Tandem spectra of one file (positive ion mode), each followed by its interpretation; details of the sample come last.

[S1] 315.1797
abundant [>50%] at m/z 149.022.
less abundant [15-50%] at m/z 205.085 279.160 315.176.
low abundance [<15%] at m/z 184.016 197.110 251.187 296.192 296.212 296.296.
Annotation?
Tentative formulas, best first: C17H23N4O2+, score 0.08. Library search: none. tR 7.9 min.

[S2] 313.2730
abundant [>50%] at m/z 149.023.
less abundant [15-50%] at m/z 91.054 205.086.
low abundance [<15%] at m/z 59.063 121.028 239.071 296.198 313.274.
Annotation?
Best ion formula, uncertain: C19H37O3+. Possibly formed in the source. tR 8.4 min.

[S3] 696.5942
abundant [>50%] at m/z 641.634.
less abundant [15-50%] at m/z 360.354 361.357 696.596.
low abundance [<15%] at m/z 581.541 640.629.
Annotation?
Best ion formula, uncertain: C45H78NO4+. This scan alone may not settle the call. Some main peaks are unassigned, so the spectrum may be mixed. tR 9.2 min.

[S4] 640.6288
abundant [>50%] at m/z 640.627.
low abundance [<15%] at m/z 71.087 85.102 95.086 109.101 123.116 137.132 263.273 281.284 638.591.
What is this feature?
Low-mass fragments fit 137.132 C10H17+, 123.116 C9H15+, 109.101 C8H13+, 95.086 C7H11+, 85.102 C6H13+, 71.087 C5H11+. No formula scored well. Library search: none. tR 9.2 min.

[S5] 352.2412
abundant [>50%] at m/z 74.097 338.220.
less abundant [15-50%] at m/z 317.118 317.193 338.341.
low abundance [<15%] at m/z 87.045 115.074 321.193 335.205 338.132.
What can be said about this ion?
Low-mass fragments fit 87.045 C4H7O2+, 74.097 C4H12N+. No formula scored well. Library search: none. tR 7.8 min.

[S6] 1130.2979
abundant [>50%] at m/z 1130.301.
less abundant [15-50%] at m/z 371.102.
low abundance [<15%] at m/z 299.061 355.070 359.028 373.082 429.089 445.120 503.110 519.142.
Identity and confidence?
Likely siloxane background ion. tR 8.9 min.

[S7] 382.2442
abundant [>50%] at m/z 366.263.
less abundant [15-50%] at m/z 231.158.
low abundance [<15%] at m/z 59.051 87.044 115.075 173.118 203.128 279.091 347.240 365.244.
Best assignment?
Low-mass fragments fit 87.044 C4H7O2+. No formula scored well. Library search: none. tR 7.9 min.

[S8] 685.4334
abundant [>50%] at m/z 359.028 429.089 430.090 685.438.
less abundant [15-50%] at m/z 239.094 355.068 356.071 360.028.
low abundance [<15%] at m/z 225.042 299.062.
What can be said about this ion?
Likely siloxane background ion. tR 8.0 min.

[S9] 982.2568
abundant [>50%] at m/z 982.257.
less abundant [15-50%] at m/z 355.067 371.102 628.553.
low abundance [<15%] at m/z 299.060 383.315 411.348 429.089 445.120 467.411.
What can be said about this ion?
Likely siloxane background ion. tR 8.2 min.

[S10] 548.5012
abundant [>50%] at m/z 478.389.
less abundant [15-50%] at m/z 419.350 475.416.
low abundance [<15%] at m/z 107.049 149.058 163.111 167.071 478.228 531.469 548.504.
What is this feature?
Best ion formula, uncertain: C35H66NO3+. This scan alone may not settle the call. Some main peaks are unassigned, so the spectrum may be mixed. tR 8.2 min.

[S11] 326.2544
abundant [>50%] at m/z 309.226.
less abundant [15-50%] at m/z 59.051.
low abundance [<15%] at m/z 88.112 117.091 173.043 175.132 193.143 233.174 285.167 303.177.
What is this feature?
Likely formula C15H32O6 ([M+NH4]+, ion C15H36NO6+). tR 9.0 min.
Peak formulas, by exact mass: 117.091 = C6H13O2+; 175.132 = C9H19O3+; 309.226 = C15H33O6+
Ranked candidates for C15H32O6 [M+NH4]+: OCCCOCCCOCCCOCCCOCCCO: 0.18; PPG (5), CC(O)COC(C)COC(C)COC(C)COC(C)CO: 0.10; CC(O)COCC(C)OC(C)COCC(C)OC(C)CO: 0.07; other: 0.65

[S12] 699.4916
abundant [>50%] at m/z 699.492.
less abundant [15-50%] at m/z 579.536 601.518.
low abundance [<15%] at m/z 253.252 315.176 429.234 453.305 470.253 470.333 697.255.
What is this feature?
Likely formula C37H73O8P ([M+Na]+, ion C37H73NaO8P+). This scan alone may not settle the call. tR 8.0 min.
Peak formulas, by exact mass: 579.536 = C35H72NaO4+; 601.518 = C37H70NaO4+; 699.492 = C37H73NaO8P+ precursor

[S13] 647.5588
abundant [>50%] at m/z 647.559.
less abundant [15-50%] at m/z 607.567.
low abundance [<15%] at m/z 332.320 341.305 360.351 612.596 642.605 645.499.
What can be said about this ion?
Best ion formula, uncertain: C39H76NaO5+. tR 8.8 min.
Peak formulas, by exact mass: 341.305 = C21H41O3+; 647.559 = C39H76NaO5+ precursor

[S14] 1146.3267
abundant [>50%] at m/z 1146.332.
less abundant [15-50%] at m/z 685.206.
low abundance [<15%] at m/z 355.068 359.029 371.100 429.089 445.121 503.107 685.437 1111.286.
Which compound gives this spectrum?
Likely siloxane background ion. This scan alone may not settle the call. tR 8.0 min.

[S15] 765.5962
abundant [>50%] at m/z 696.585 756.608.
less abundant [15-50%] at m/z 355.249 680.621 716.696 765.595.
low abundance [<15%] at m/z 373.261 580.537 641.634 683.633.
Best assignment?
Best ion formula, uncertain: C47H82NaO6+. This ion alone may not settle the call. Some main peaks are unassigned, so the spectrum may be mixed. tR 9.2 min.

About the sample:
Organism or sample type: Mus musculus
This injection: method: QTOF positive mode; material: lipid standards; run type: standard
Data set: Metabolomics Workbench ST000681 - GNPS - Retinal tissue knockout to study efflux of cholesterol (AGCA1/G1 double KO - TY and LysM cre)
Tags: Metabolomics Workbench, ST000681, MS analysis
